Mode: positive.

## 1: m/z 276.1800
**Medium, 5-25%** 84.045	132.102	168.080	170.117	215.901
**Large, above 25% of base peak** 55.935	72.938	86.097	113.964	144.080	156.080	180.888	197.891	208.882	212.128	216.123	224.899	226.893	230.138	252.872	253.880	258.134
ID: Likely inorganic or metal-containing ion. This scan alone may not settle the call. Eluted at 1.0 min.

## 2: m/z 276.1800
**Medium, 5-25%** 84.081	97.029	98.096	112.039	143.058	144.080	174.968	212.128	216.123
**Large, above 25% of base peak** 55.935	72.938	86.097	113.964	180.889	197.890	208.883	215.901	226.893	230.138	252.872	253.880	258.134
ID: Likely inorganic or metal-containing ion. This scan alone may not settle the call. Eluted at 0.9 min.

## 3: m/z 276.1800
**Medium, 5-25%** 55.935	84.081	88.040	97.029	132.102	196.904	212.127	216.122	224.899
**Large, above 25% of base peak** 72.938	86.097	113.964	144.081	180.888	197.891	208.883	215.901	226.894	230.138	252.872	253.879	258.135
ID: Likely inorganic or metal-containing ion. This scan alone may not settle the call. Eluted at 1.0 min.

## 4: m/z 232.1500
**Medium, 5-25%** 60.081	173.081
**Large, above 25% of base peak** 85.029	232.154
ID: Fragments with one fitting formula: 60.081 C3H10N+. Eluted at 0.9 min.

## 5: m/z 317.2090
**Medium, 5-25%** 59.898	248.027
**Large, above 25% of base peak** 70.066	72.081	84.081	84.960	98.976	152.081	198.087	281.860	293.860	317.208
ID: Ion formula probably C15H29N2O5+. This scan alone may not settle the call. Eluted at 0.9 min.

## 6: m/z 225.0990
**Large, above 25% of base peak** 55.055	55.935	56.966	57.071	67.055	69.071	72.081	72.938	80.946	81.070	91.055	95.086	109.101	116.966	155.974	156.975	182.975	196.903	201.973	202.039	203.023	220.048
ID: Fragments with one fitting formula: 95.086 C7H11+, 91.055 C7H7+, 81.070 C6H9+, 67.055 C5H7+, 55.055 C4H7+. Commonly read as 91.055 (benzyl or tropylium), though other structures fit. Eluted at 1.0 min.

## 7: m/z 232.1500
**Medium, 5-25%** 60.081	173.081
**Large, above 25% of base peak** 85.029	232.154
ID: Fragments with one fitting formula: 60.081 C3H10N+. Eluted at 1.0 min.

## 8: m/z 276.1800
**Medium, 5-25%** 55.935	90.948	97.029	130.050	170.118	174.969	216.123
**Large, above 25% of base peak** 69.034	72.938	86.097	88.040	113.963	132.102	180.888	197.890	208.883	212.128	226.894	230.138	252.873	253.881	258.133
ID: Likely inorganic or metal-containing ion. This scan alone may not settle the call. Eluted at 0.9 min.

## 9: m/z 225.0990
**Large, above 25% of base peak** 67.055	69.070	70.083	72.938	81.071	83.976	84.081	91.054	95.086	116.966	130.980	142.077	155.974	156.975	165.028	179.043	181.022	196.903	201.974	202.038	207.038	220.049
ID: Mass differences fit C2H8NO4P to 84.081. Fragments with one fitting formula: 95.086 C7H11+, 91.054 C7H7+, 84.081 C5H10N+, 81.071 C6H9+, 67.055 C5H7+. Commonly read as 91.054 (benzyl or tropylium), 84.081 (lysine or pipecolate immonium), though other structures fit. Eluted at 1.0 min.

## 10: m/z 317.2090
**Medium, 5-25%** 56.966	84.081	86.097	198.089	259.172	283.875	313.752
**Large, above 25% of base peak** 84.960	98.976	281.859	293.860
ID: Ion formula probably C15H29N2O5+. This scan alone may not settle the call. Eluted at 1.0 min.

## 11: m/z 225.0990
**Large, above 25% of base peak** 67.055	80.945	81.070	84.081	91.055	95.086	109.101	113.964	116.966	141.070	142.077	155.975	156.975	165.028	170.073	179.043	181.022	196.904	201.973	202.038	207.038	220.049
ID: Mass differences fit C2H8NO4P to 84.081. Fragments with one fitting formula: 95.086 C7H11+, 91.055 C7H7+, 84.081 C5H10N+, 81.070 C6H9+, 67.055 C5H7+. Commonly read as 91.055 (benzyl or tropylium), 84.081 (lysine or pipecolate immonium), though other structures fit. Eluted at 0.9 min.

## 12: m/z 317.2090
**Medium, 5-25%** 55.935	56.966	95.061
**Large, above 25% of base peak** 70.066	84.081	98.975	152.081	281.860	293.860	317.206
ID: Ion formula probably C15H29N2O5+. This scan alone may not settle the call. Eluted at 1.0 min.

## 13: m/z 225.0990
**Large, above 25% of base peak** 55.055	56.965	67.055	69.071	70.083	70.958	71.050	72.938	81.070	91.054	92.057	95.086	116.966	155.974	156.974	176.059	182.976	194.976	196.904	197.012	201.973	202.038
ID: Fragments with one fitting formula: 95.086 C7H11+, 91.054 C7H7+, 81.070 C6H9+, 69.071 C5H9+, 67.055 C5H7+. Commonly read as 91.054 (benzyl or tropylium), though other structures fit. Eluted at 1.0 min.

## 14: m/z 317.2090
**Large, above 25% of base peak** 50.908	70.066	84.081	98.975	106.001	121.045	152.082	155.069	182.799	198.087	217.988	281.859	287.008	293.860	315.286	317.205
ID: Ion formula probably C15H29N2O5+. This scan alone may not settle the call. Eluted at 0.9 min.

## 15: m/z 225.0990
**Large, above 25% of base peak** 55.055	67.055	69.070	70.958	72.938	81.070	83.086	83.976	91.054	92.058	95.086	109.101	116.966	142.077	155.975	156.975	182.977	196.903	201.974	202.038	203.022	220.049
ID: Fragments with one fitting formula: 95.086 C7H11+, 81.070 C6H9+, 69.070 C5H9+, 67.055 C5H7+, 55.055 C4H7+. Eluted at 1.0 min.

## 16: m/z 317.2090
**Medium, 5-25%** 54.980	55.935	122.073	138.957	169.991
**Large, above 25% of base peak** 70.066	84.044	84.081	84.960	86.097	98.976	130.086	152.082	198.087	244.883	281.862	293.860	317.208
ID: Ion formula probably C15H29N2O5+. This scan alone may not settle the call. Eluted at 0.9 min.

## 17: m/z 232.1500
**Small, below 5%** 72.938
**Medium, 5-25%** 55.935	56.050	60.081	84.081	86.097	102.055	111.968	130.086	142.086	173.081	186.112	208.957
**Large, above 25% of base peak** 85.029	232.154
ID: Fragments with one fitting formula: 86.097 C5H12N+, 84.081 C5H10N+, 60.081 C3H10N+, 56.050 C3H6N+. Eluted at 1.0 min.

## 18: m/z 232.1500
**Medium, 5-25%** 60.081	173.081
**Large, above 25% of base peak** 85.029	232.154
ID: Fragments with one fitting formula: 60.081 C3H10N+. Eluted at 0.9 min.

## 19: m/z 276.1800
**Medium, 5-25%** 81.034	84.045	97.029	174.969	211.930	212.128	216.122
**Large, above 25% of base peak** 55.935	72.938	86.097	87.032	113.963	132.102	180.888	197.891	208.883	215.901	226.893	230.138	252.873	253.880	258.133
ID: Likely inorganic or metal-containing ion. This scan alone may not settle the call. Eluted at 0.9 min.

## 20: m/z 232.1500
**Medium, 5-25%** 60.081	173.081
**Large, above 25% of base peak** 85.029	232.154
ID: Fragments with one fitting formula: 60.081 C3H10N+. Eluted at 0.9 min.

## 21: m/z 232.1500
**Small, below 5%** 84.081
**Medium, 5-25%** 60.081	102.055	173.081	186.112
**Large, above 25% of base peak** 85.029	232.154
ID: Fragments with one fitting formula: 60.081 C3H10N+. Eluted at 1.0 min.

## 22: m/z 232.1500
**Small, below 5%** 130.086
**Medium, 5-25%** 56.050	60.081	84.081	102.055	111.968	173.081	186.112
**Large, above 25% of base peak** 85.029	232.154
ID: Fragments with one fitting formula: 84.081 C5H10N+, 60.081 C3H10N+, 56.050 C3H6N+. Eluted at 1.0 min.

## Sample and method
Species: Papio
Instrument: Q Exactive
Preparation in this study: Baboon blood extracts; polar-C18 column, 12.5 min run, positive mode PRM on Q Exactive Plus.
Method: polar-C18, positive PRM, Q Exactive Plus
Material: blood
Dataset: Massive UTEP BB Pos PRM 04192019
MassIVE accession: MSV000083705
